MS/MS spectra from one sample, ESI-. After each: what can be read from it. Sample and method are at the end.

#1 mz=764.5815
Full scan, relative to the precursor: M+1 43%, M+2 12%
227.201 (54) [C14H27O2-]
255.233 (999) [C16H31O2-]
255.294 (24)
256.237 (104)
395.259 (30)
448.316 (44)
466.330 (107) [C23H49NO6P-]
466.988 (25)
744.480 (37)
What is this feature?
Likely formula C40H82NO7P ([M+HCOO]-, ion C41H83NO9P-). Class: Glycerophospholipids. Observed at 14.0 min. Energy setting: 40.

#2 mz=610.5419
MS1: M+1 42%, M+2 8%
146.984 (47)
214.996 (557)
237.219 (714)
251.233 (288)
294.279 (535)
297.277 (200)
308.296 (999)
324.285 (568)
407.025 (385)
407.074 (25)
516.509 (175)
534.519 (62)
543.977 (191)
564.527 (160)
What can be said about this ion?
Composition C37H72NO5-; not identified further. Much of the strong signal is not assigned to this ion. Observed at 13.9 min. Energy setting: 40.

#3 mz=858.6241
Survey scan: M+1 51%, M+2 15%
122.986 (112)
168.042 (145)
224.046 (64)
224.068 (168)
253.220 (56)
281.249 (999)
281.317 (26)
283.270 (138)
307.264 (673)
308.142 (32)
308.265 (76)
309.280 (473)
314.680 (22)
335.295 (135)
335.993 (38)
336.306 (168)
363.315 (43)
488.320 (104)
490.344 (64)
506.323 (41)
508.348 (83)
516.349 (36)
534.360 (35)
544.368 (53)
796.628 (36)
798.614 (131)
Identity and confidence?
Composition C47H89NO10P-; not identified further. This scan alone may not settle the call. Observed at 14.4 min. Energy setting: 40.

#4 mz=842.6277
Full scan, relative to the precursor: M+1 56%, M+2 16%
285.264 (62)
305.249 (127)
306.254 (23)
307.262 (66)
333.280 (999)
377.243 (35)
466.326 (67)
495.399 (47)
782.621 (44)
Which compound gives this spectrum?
A weak lead: PE O-40:3, C45H86NO7P, [M+CH3COO]-. This scan alone may not settle the call. Observed at 14.6 min. Energy setting: 40.

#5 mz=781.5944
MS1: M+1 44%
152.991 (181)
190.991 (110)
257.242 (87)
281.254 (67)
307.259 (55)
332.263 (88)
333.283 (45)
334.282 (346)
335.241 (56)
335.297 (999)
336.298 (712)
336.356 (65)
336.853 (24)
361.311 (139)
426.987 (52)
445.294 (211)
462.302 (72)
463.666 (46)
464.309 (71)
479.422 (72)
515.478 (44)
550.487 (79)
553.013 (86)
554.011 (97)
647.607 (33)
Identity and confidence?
Composition C45H83NO7P-; not identified further. The selected precursor is its M+1 isotope peak. Observed at 14.7 min. Energy setting: 40.

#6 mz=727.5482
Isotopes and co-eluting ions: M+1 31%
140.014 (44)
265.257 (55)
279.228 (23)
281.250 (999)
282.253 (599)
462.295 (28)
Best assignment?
Composition C41H77NO7P-; not identified further. The selected precursor is its M+1 isotope peak. Observed at 13.9 min. Energy setting: 40.

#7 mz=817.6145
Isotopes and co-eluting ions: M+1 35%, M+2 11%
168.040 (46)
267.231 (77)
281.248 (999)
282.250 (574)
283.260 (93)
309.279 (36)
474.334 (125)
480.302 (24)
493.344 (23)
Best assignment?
[M+HCOO]- of PC O-36:2, C44H86NO7P. The selected precursor is its M+1 isotope peak. Observed at 14.0 min. Energy setting: 40.

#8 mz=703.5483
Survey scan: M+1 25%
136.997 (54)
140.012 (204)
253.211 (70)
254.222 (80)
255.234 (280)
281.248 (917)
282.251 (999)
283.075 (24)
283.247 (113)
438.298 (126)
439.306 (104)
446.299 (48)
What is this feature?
Composition C39H77NO7P-; not identified further. The selected precursor is its M+1 isotope peak. Observed at 14.0 min. Energy setting: 40.

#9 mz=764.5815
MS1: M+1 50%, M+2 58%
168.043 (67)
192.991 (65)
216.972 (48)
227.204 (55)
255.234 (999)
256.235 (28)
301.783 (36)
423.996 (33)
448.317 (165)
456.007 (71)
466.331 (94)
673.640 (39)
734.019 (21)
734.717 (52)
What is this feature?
Composition C41H83NO9P-; not identified further. This scan alone may not settle the call. Observed at 14.4 min. Energy setting: 40.

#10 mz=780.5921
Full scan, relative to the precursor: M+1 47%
163.077 (67) [C10H11O2-]
187.153 (45)
240.241 (24)
287.268 (51)
292.983 (43)
313.249 (25)
331.265 (999)
333.279 (139) [C22H37O2-]
360.295 (45)
405.270 (27)
425.999 (29)
438.292 (39)
442.989 (20)
448.321 (130)
458.065 (29)
466.328 (140) [C23H49NO6P-]
467.310 (42)
477.040 (36)
492.995 (71)
513.011 (43)
Identity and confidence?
Likely the lipid PE O-40:4 (C45H84NO7P, [M-H]-). Observed at 14.4 min. Energy setting: 40.

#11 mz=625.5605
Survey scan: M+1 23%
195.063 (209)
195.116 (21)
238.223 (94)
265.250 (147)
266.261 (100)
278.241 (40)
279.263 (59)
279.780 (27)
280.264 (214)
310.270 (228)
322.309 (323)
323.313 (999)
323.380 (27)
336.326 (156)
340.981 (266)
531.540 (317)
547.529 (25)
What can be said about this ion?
Composition C38H74NO5-; not identified further. The selected precursor is its M+1 isotope peak. Observed at 14.3 min. Energy setting: 40.

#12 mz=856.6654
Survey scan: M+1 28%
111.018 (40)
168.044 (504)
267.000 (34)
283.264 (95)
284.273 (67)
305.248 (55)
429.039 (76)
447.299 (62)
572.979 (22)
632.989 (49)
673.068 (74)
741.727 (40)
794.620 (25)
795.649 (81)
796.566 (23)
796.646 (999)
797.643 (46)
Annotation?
Likely the lipid SM 42:3;O2 (C47H91N2O6P, [M+HCOO]-). The selected precursor is its M+1 isotope peak. Observed at 14.4 min. Energy setting: 40.

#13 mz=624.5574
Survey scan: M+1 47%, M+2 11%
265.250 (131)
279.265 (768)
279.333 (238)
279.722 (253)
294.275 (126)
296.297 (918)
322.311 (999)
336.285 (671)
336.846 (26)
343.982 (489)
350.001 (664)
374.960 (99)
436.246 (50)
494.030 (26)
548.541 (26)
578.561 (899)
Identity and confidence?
Composition C38H74NO5-; not identified further. Observed at 14.3 min. Energy setting: 40.

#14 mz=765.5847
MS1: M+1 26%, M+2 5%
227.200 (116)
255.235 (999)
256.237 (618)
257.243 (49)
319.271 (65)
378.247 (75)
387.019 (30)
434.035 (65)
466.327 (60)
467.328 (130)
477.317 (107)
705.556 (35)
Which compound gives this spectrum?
Composition C41H83NO9P-; not identified further. The selected precursor is its M+1 isotope peak. Observed at 14.0 min. Energy setting: 40.

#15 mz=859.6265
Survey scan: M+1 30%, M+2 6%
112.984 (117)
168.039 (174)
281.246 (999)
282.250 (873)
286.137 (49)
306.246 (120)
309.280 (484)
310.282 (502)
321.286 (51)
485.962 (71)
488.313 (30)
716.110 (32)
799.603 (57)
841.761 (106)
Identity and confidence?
Composition C47H89NO10P-; not identified further. The selected precursor is its M+1 isotope peak. Observed at 14.2 min. Energy setting: 40.

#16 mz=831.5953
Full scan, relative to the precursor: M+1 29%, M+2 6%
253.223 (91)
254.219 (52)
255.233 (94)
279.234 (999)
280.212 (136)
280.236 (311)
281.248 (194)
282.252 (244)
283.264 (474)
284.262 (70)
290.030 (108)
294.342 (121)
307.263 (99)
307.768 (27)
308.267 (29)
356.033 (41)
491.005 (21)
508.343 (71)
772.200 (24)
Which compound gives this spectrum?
Composition C45H85NO10P-; not identified further. The selected precursor is its M+1 isotope peak. Observed at 13.9 min. Energy setting: 40.

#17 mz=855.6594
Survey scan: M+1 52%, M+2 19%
795.636 (999) [C46H88N2O6P- (loss of C2H4O2)]
796.641 (99)
810.529 (22)
855.659 (25) [precursor]
What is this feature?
Tentative composition C48H92N2O8P-. Observed at 14.5 min. Energy setting: 20.

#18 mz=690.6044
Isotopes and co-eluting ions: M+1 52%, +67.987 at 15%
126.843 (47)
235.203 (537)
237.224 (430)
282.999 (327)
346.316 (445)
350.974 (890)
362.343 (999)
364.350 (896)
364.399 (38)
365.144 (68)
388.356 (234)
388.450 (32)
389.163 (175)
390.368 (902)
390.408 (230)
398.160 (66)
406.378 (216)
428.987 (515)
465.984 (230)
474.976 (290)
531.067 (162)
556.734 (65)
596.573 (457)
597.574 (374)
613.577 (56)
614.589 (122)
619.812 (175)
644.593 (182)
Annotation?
Tentative composition C43H80NO5-. Much of the strong signal is not assigned to this ion. Observed at 14.7 min. Energy setting: 40.

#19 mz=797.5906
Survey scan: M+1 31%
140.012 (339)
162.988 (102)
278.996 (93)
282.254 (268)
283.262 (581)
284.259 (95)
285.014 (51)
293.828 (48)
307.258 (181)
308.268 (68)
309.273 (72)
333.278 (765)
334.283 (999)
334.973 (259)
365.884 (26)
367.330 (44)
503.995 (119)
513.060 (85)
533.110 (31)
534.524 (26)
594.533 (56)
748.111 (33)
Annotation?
Composition C45H83NO8P-; not identified further. The selected precursor is its M+1 isotope peak. Observed at 14.5 min. Energy setting: 40.

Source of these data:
Instrument: Agilent 6560 Ion Mobility
Sample metadata: run type: pooled QC; method: negative mode, DDA, reversed phase lipidomics; chromatography: Reversed phase; Thermo Hypersil GOLD aQ (100 x 2.1mm,1.9um); material: Kidney
Study: Hypertonic stress promotes intracellular lipid accumulation via glutamine anaplerosis
